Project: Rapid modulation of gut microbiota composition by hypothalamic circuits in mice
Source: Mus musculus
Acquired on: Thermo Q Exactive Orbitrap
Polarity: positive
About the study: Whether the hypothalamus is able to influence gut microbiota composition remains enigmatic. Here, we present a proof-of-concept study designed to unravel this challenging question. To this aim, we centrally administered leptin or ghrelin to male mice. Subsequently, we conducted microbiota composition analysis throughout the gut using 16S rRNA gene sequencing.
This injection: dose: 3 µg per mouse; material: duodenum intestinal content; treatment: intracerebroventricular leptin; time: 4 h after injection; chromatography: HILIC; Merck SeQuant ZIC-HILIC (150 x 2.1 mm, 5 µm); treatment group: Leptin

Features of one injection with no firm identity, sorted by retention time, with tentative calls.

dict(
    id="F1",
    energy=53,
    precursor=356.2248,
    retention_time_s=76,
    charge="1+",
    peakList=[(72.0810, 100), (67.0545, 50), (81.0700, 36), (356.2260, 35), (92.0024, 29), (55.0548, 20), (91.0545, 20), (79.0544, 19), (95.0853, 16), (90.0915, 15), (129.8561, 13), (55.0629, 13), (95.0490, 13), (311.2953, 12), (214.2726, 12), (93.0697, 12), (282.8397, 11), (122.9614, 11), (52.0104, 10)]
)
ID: Ranked ion formulas (unconfirmed): C19H34NO3S+, score 0.39. Small ions: 95.0853 C7H11+, 95.0490 C6H7O+, 93.0697 C7H9+, 91.0545 C7H7+, 90.0915 C4H12NO+, 81.0700 C6H9+, 79.0544 C6H7+, 72.0810 C4H10N+, 67.0545 C5H7+, 55.0548 C4H7+. Often a marker: 91.0545 (benzyl or tropylium); isomers are possible. The spectrum may be mixed.

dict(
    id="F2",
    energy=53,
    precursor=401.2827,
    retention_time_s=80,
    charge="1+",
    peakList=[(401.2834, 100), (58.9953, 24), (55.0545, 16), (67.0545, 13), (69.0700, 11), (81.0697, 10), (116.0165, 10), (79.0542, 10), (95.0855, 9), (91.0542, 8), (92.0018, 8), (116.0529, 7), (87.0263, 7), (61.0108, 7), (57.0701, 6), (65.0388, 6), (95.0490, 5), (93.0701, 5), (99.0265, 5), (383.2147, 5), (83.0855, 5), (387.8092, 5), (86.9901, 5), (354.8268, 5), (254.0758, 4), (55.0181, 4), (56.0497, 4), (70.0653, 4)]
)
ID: Ranked ion formulas (unconfirmed): C21H41N2O3S+, score 0.49. Small ions: 95.0855 C7H11+, 95.0490 C6H7O+, 93.0701 C7H9+, 91.0542 C7H7+, 83.0855 C6H11+, 81.0697 C6H9+, 79.0542 C6H7+, 70.0653 C4H8N+, 69.0700 C5H9+, 67.0545 C5H7+, 65.0388 C5H5+, 57.0701 C4H9+, 56.0497 C3H6N+, 55.0545 C4H7+, 55.0181 C3H3O+. Often a marker: 91.0542 (benzyl or tropylium), 70.0653 (proline immonium); isomers are possible.

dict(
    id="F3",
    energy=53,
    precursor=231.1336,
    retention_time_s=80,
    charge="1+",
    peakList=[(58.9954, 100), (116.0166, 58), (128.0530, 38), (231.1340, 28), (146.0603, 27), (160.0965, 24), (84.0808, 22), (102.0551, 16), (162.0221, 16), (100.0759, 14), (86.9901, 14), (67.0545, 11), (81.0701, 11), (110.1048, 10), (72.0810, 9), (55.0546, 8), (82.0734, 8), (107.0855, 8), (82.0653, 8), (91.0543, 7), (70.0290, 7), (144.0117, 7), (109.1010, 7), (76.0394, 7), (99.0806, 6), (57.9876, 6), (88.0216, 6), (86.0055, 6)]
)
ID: Small ions: 160.0965 C7H14NO3+, 109.1010 C8H13+, 107.0855 C8H11+, 102.0551 C4H8NO2+, 100.0759 C5H10NO+, 99.0806 C6H11O+, 91.0543 C7H7+, 84.0808 C5H10N+, 82.0653 C5H8N+, 81.0701 C6H9+, 76.0394 C2H6NO2+, 72.0810 C4H10N+, 70.0290 C3H4NO+, 67.0545 C5H7+, 55.0546 C4H7+. Often a marker: 84.0808 (lysine or pipecolate immonium); isomers are possible.

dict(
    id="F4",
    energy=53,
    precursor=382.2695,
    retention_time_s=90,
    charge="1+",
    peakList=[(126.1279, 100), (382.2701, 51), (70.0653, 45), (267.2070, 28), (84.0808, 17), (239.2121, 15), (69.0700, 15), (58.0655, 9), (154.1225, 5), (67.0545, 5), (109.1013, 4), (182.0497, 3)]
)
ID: Ranked ion formulas (unconfirmed): C20H36N3O4+, score 0.84. Top candidate: [M+H]+ of C20H35N3O4. If C20H36N3O4+: assigned ions: 267.2070 C15H27N2O2+, 239.2121 C14H27N2O+, 154.1225 C9H16NO+, 126.1279 C8H16N+, 109.1013 C8H13+, 84.0808 C5H10N+, 70.0653 C4H8N+, 69.0700 C5H9+, 67.0545 C5H7+, 58.0655 C3H8N+.

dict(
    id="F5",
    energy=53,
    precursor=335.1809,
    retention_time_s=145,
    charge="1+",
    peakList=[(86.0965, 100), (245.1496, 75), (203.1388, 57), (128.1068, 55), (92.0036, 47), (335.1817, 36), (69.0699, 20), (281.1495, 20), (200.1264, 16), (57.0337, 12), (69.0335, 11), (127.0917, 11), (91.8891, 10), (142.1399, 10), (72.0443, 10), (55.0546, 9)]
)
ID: Ranked ion formulas (unconfirmed): C14H27N2O7+, score 0.57. If C14H27N2O7+: fragments: 281.1495 C14H21N2O4+, 245.1496 C11H21N2O4+, 203.1388 C9H19N2O3+, 128.1068 C7H14NO+, 86.0965 C5H12N+, 72.0443 C3H6NO+, 69.0699 C5H9+, 69.0335 C4H5O+, 57.0337 C3H5O+, 55.0546 C4H7+. Losses from the precursor: 3 H2O to 281.1495, C5H8O4 to 203.1388.

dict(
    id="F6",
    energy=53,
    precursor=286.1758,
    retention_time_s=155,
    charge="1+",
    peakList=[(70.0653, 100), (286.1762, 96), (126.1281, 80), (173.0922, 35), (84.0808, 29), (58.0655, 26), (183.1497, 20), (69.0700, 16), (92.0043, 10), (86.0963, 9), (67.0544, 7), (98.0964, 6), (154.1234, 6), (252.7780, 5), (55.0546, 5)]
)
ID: Best ion formula, uncertain: C13H24N3O4+. This spectrum alone may not be enough to confirm it. (p = 0.77).
Annotated peaks: 286.1762: C13H24N3O4+ precursor; 183.1497: C10H19N2O+; 173.0922: C7H13N2O3+; 154.1234: C9H16NO+; 126.1281: C8H16N+; 98.0964: C6H12N+; 86.0963: C5H12N+; 84.0808: C5H10N+; 70.0653: C4H8N+; 69.0700: C5H9+; 67.0544: C5H7+; 58.0655: C3H8N+; 55.0546: C4H7+
Possible structures for C13H23N3O4 [M+H]+ (probability): Ala-Pro-Val, CC(N)C(=O)N1CCCC1C(=O)NC(C(=O)O)C(C)C: 0.47; not listed: 0.53

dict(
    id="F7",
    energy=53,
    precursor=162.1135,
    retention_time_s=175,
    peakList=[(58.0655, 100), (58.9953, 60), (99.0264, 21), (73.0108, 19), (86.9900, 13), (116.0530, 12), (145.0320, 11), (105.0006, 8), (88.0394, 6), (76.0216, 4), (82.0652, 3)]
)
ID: Best ion formula, uncertain: C7H16NO3+. The spectrum may be mixed.

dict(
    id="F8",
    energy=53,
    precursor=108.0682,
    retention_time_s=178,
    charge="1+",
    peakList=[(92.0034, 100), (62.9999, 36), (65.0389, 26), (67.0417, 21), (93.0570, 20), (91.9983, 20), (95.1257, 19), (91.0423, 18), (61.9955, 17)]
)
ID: Losses from the precursor: NH3 to 91.0423. Small ions: 65.0389 C5H5+.

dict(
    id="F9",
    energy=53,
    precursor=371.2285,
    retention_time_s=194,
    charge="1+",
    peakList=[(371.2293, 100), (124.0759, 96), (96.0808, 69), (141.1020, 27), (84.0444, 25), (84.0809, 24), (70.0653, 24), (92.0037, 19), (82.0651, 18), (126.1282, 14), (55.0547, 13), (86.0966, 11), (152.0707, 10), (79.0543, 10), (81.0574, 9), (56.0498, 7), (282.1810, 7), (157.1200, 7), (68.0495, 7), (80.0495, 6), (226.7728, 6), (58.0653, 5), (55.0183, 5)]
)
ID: Best ion formula, uncertain: C17H31N4O5+. This spectrum alone may not be enough to confirm it. (p = 0.70).
Annotated peaks: 371.2293: C17H31N4O5+ precursor; 282.1810: C14H24N3O3+ (C3H7NO2 lost); 152.0707: C8H10NO2+; 141.1020: C7H13N2O+; 126.1282: C8H16N+; 124.0759: C7H10NO+; 96.0808: C6H10N+; 86.0966: C5H12N+; 84.0809: C5H10N+; 84.0444: C4H6NO+; 82.0651: C5H8N+; 80.0495: C5H6N+; 79.0543: C6H7+; 70.0653: C4H8N+; 68.0495: C4H6N+; 58.0653: C3H8N+; 56.0498: C3H6N+; 55.0547: C4H7+; 55.0183: C3H3O+

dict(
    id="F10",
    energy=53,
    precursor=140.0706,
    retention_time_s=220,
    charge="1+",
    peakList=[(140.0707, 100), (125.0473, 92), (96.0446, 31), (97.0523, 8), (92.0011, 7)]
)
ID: Ion C7H10NO2+, likely [M+H]+ of C7H9NO2; structure open. A better scan would help confirm this. (p = 0.73).
Annotated peaks: 140.0707: C7H10NO2+ precursor; 125.0473: C6H7NO2+•; 96.0446: C5H6NO+ (C2H4O lost)

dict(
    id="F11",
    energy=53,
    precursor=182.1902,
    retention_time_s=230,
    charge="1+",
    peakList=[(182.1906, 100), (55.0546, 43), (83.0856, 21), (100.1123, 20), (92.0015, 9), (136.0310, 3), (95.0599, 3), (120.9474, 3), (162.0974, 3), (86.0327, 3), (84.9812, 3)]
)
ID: [M+H]+ of C12H23N, probably Dicyclohexylamine, C1CCC(NC2CCCCC2)CC1. (p = 0.90).
Annotated peaks: 182.1906: C12H24N+ precursor; 100.1123: C6H14N+ (C6H10 lost); 83.0856: C6H11+ (C6H13N lost); 55.0546: C4H7+
Possible structures for C12H23N [M+H]+ (probability): Dicyclohexylamine, C1CCC(NC2CCCCC2)CC1: 0.90; not listed: 0.10

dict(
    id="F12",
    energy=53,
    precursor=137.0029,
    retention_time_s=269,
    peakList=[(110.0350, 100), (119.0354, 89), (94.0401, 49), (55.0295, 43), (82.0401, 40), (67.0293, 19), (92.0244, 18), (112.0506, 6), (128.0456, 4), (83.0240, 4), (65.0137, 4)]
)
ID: Small ions: 92.0244 C4H2N3+, 55.0295 C2H3N2+. The spectrum may be mixed.

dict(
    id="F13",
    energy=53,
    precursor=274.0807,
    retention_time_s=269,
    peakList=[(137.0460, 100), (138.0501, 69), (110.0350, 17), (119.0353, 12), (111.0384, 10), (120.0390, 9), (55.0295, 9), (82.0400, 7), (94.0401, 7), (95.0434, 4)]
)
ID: Small ions: 137.0460 C5H5N4O+, 119.0353 C5H3N4+, 110.0350 C4H4N3O+, 94.0401 C4H4N3+, 82.0400 C3H4N3+, 55.0295 C2H3N2+. The spectrum may be mixed.

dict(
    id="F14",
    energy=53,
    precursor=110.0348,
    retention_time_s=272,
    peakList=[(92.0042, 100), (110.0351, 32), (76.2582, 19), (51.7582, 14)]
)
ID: The ion is C4H4N3O+. May be an in-source fragment. Much of the strong signal is not assigned to this ion.

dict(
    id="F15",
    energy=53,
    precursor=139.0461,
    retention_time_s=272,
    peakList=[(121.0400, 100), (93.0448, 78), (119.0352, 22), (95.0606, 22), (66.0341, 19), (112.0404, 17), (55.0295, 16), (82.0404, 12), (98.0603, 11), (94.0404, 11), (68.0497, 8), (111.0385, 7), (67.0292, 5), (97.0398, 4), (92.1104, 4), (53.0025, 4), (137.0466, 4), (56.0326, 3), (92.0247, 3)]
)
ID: Small ions: 68.0497 C4H6N+, 66.0341 C4H4N+. The spectrum may be mixed.
